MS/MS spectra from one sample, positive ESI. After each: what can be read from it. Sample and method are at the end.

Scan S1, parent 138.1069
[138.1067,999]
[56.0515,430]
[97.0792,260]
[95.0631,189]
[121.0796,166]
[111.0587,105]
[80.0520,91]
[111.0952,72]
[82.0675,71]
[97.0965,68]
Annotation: Mass differences fit NH3 to 121.0796, HCN to 111.0952. No confident formula. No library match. Retention 586 s.

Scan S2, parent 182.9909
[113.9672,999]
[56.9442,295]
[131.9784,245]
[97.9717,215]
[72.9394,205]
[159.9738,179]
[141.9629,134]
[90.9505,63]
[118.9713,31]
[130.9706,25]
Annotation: Likely inorganic or metal-containing ion. Estimated probability 0.80. Retention 587 s.

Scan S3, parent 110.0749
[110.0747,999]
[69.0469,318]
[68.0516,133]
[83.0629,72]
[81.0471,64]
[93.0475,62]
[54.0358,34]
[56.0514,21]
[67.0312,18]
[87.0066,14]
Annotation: Mass differences fit NH3 to 93.0475, HCN to 83.0629. No confident formula. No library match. Retention 588 s.

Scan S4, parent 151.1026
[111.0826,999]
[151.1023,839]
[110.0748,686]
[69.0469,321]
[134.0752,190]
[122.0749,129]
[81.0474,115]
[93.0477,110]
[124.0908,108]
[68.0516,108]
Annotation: Mass differences fit NH3 to 134.0752, HCN to 124.0908. No confident formula. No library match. Retention 588 s.

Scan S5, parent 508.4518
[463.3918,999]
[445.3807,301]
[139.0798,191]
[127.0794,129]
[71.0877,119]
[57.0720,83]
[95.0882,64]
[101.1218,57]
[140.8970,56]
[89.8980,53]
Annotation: Mass differences fit C2H7N to 463.3918. Formula candidates: C35H58NO+ (37% of fragment height). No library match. Retention 588 s.

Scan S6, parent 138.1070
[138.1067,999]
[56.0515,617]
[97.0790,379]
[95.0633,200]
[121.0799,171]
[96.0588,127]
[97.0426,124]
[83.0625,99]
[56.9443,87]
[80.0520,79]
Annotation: Mass differences fit NH3 to 121.0799, C3H6 to 96.0588. No confident formula. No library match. Retention 590 s.

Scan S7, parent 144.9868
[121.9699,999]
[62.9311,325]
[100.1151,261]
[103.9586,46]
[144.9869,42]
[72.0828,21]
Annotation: Likely inorganic or metal-containing ion. Estimated probability 0.80. Retention 591 s.

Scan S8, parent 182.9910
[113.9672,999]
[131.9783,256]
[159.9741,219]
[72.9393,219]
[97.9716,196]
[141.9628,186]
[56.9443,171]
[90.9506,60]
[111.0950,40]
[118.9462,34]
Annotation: Likely inorganic or metal-containing ion. Estimated probability 0.80. Retention 591 s.

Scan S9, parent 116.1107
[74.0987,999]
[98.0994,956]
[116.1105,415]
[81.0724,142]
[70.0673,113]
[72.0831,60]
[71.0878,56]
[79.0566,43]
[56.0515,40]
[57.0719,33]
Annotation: Mass differences fit H2O to 98.0994, H2O + NH3 to 81.0724. No confident formula. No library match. Retention 591 s.

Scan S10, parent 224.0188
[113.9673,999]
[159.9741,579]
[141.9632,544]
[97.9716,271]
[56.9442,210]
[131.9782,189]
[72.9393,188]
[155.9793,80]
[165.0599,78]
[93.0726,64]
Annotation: Likely inorganic or metal-containing ion. Estimated probability 0.80. Retention 591 s.

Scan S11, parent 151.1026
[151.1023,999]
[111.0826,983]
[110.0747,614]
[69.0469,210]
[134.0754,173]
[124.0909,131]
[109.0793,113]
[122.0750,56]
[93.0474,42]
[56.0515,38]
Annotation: Mass differences fit NH3 to 134.0754, HCN to 124.0909. No confident formula. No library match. Retention 592 s.

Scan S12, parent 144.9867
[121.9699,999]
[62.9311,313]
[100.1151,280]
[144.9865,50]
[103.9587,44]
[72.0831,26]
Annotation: Likely inorganic or metal-containing ion. Estimated probability 0.80. Retention 594 s.

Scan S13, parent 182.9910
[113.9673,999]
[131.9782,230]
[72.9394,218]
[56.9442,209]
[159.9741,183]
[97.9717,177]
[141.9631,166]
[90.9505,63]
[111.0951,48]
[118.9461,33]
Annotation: Likely inorganic or metal-containing ion. Estimated probability 0.80. Retention 595 s.

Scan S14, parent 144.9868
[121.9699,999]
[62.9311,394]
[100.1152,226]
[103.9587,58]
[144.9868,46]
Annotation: Likely inorganic or metal-containing ion. Estimated probability 0.80. Retention 598 s.

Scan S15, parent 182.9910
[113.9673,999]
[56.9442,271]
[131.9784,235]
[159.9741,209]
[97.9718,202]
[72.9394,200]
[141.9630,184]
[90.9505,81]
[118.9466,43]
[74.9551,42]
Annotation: Likely inorganic or metal-containing ion. Estimated probability 0.80. Retention 600 s.

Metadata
Organism or sample type: Mus musculus
MS platform: Q Exactive
Data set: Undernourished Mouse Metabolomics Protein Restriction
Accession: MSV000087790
